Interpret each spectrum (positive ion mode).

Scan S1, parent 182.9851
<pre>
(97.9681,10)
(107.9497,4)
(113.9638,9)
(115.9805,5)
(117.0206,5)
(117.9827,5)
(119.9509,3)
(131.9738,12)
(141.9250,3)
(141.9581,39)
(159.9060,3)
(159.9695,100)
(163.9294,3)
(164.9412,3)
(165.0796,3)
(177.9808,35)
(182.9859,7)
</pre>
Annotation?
Likely inorganic or metal-containing ion. Retention time: 2.4 min.

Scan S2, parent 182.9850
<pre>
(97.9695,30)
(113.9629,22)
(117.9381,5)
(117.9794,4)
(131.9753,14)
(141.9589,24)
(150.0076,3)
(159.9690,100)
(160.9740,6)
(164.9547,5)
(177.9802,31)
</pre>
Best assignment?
Likely inorganic or metal-containing ion. Retention time: 2.4 min.

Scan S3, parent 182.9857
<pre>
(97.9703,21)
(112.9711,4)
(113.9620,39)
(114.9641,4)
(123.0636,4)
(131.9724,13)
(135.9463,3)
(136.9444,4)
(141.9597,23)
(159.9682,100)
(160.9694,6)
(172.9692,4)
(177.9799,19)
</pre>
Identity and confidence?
Likely inorganic or metal-containing ion. Retention time: 2.4 min.

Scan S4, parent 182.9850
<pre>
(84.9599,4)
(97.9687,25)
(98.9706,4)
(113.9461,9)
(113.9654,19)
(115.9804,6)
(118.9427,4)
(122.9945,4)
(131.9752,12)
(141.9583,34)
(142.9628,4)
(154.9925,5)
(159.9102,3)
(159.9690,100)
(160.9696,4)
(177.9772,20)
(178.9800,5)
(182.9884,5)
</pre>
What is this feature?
Likely inorganic or metal-containing ion. Retention time: 2.5 min.

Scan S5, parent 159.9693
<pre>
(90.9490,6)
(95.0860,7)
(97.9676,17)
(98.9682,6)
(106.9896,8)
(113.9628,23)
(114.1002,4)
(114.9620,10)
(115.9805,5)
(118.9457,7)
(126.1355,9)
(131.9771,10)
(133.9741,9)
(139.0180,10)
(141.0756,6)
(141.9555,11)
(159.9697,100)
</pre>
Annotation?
Neutral losses: CO2 to 115.9805, CH2O2 to 113.9628. No formula scored well. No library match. Retention time: 2.5 min.

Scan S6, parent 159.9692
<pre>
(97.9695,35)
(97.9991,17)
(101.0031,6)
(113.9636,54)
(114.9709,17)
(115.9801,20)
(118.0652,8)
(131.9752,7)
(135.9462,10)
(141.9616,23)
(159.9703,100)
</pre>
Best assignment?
Likely inorganic or metal-containing ion. Retention time: 2.5 min.

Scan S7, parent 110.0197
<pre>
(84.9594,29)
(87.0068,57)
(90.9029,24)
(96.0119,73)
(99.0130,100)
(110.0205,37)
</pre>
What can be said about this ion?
Reads as magnesium adduct ion (MgC2H7O2Na+). A better scan would help confirm this. Retention time: 2.7 min.

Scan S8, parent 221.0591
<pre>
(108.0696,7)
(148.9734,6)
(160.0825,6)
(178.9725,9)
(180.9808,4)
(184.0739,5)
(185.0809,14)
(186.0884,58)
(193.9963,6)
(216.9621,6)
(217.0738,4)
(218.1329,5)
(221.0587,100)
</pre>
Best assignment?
Ion formula probably C10H10ClN4+. The call may need more than this one scan. Retention time: 2.8 min.
Annotated peaks: m/z 221.0587 precursor; m/z 185.0809 C10H9N4+ (loss of HCl)
Structure candidates for C10H9ClN4 [M+H]+, most likely first: 4-N-(5-chloropyrimidin-2-yl)benzene-1,4-diamine, Nc1ccc(Nc2ncc(Cl)cn2)cc1 0.11; Nc1ccc(Nc2nccc(Cl)n2)cc1 (in silico) 0.05; not listed 0.84

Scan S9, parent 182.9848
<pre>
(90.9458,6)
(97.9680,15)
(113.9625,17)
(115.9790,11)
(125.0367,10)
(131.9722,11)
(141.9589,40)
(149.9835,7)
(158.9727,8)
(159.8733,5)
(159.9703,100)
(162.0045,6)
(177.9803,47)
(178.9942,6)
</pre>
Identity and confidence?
Likely inorganic or metal-containing ion. Retention time: 2.9 min.

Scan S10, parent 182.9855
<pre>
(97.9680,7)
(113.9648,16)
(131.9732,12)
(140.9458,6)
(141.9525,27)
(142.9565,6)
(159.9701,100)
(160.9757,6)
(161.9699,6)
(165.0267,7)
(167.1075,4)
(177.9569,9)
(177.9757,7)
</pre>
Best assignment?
Likely inorganic or metal-containing ion. Retention time: 3.0 min.

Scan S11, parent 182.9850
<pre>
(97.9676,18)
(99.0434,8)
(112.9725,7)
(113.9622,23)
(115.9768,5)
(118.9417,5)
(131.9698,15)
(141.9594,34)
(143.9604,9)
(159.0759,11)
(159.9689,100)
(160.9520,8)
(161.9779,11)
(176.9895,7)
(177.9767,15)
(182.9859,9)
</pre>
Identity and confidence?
Likely inorganic or metal-containing ion. Retention time: 3.0 min.

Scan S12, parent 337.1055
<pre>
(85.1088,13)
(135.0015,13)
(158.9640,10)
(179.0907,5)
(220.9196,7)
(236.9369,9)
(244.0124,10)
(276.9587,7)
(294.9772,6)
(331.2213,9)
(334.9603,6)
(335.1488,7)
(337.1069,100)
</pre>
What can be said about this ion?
Composition C18H18NaO5+; not identified further. Another ion of the same compound would help confirm this. Retention time: 3.3 min.

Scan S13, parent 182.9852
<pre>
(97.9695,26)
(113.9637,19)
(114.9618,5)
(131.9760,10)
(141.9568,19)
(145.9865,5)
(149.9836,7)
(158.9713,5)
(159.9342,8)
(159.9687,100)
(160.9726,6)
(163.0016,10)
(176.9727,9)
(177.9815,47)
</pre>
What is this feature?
Likely inorganic or metal-containing ion. Retention time: 3.3 min.

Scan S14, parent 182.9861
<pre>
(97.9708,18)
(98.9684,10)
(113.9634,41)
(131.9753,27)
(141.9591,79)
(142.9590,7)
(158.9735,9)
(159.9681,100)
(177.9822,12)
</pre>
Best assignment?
Likely inorganic or metal-containing ion. Retention time: 3.5 min.

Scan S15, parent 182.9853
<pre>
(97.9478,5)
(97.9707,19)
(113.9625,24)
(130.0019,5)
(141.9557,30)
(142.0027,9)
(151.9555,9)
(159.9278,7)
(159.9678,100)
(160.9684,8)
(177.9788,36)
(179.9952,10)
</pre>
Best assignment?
Likely inorganic or metal-containing ion. Retention time: 3.5 min.

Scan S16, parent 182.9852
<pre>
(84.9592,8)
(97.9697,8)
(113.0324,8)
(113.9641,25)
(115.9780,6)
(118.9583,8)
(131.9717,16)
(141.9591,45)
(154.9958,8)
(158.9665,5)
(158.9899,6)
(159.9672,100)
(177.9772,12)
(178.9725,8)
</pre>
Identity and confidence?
Likely inorganic or metal-containing ion. Retention time: 3.5 min.

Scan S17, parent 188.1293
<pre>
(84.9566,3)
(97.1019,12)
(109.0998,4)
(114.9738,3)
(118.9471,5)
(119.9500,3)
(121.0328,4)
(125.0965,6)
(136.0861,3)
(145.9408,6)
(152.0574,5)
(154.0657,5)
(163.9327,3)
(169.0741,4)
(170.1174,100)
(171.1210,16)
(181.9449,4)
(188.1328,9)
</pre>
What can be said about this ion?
Ion C9H18NO3+, likely [M+H]+ of C9H17NO3; structure open. A better scan would help confirm this. Retention time: 3.7 min.
Annotated peaks: m/z 170.1174 C9H16NO2+ (loss of H2O); m/z 125.0965 C8H13O+ (loss of CH5NO2); m/z 109.0998 C8H13+ (loss of CH5NO3); m/z 97.1019 C7H13+ (loss of C2H5NO3)

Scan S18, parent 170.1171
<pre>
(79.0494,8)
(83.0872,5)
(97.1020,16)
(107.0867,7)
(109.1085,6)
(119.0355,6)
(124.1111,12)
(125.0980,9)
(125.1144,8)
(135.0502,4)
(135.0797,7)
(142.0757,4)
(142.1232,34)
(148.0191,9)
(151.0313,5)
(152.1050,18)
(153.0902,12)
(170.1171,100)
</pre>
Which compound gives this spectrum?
Composition C9H16NO2+; not identified further. A better scan would help confirm this. Retention time: 3.7 min.
Annotated peaks: m/z 170.1171 precursor; m/z 153.0902 C9H13O2+ (loss of NH3); m/z 142.1232 C8H16NO+ (loss of CO); m/z 135.0797 C9H11O+ (loss of H2O + NH3); m/z 124.1111 C8H14N+ (loss of CH2O2); m/z 107.0867 C8H11+ (loss of CH5NO2); m/z 97.1020 C7H13+ (loss of C2H3NO2)
Structure candidates, most likely first: 8-amino-7-oxononanoic acid, CC(N)C(=O)CCCCCC(=O)O as [M+H-H2O]+ 0.10; Piperidione, CCC1(CC)C(=O)CCNC1=O as [M+H]+ 0.05; not listed 0.85

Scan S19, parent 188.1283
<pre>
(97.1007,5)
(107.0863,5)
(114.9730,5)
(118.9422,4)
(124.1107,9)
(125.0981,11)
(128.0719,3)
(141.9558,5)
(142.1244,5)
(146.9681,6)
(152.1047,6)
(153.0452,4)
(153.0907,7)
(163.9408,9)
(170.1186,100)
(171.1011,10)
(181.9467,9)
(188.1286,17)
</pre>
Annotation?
Ion C9H18NO3+, likely [M+H]+ of C9H17NO3; structure open. Likely class: Fatty Acyls. A better scan would help confirm this. Retention time: 3.8 min.
Annotated peaks: m/z 188.1286 precursor; m/z 171.1011 C9H15O3+ (loss of NH3); m/z 170.1186 C9H16NO2+ (loss of H2O); m/z 153.0907 C9H13O2+ (loss of H2O + NH3); m/z 124.1107 C8H14N+ (loss of CH2O2 + H2O); m/z 107.0863 C8H11+ (loss of CH7NO3); m/z 97.1007 C7H13+ (loss of C2H5NO3)
Structure candidates for C9H17NO3 [M+H]+, most likely first: 9-amino-9-oxononanoic acid, NC(=O)CCCCCCCC(=O)O 0.28; 3-(2-amino-2-oxoethyl)-5-methylhexanoic acid, CC(C)CC(CC(N)=O)CC(=O)O 0.05; not listed 0.67

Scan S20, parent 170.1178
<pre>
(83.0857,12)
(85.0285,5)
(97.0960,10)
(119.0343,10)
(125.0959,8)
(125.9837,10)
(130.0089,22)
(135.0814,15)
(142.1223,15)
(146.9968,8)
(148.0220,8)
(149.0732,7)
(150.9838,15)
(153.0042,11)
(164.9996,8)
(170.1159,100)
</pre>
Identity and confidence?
Ion C9H16NO2+, likely [M+H]+ of C9H15NO2; structure open. Retention time: 3.8 min.

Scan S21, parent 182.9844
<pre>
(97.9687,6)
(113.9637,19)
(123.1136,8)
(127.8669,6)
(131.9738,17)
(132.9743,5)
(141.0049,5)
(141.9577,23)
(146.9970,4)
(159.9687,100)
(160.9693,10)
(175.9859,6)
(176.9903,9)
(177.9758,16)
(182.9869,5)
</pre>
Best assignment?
Likely inorganic or metal-containing ion. Retention time: 3.9 min.

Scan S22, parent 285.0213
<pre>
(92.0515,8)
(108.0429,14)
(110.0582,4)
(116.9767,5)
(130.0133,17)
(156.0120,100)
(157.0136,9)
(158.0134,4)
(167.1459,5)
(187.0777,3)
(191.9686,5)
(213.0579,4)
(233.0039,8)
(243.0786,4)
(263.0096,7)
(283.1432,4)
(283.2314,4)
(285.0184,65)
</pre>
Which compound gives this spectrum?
[M+H]+ of C10H9ClN4O2S; best candidate, uncertain: Sulfachloropyridazine, Nc1ccc(S(=O)(=O)Nc2ccc(Cl)nn2)cc1. Likely class: Benzene and substituted derivatives. A better scan would help confirm this. Retention time: 3.9 min.
Annotated peaks: m/z 285.0184 precursor; m/z 156.0120 C6H6NO2S+; m/z 116.9767 C2HN2O2S+
Structure candidates for C10H9ClN4O2S [M+H]+, most likely first: Sulfachloropyridazine, Nc1ccc(S(=O)(=O)Nc2ccc(Cl)nn2)cc1 0.54; Sulfaclozine, Nc1ccc(S(=O)(=O)Nc2cncc(Cl)n2)cc1 0.33; not listed 0.13

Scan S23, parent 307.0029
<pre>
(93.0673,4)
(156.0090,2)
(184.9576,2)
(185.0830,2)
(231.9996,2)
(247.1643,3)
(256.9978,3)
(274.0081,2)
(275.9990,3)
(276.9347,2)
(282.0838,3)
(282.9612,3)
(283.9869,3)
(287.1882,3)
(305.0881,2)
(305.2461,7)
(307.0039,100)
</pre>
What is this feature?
Composition C10H9ClN4NaO2S+; not identified further. Another ion of the same compound would help confirm this. Retention time: 3.9 min.

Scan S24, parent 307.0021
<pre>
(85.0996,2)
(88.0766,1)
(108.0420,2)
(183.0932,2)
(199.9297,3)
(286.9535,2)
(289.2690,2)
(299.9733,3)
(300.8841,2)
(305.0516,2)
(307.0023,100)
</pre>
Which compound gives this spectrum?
Composition C10H9ClN4NaO2S+; not identified further. Another ion of the same compound would help confirm this. Retention time: 3.9 min.

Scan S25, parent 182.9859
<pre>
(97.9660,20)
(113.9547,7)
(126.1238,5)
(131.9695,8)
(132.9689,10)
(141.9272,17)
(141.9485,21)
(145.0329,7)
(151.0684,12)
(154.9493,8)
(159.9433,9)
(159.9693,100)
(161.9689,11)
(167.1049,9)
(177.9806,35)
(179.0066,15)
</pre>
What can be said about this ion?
Likely inorganic or metal-containing ion. A better scan would help confirm this. Retention time: 4.1 min.

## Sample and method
Organism or sample type: Mus musculus
Mass spectrometer: Bruker impact HD (Q-TOF)
Study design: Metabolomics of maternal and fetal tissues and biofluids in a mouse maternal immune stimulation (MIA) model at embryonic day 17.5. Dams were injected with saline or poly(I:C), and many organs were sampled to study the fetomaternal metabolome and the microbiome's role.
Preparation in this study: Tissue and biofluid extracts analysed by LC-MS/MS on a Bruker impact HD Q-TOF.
Time: embryonic day 17.5
Treatment: poly(I:C) (maternal immune stimulation)
Material: urine
Title: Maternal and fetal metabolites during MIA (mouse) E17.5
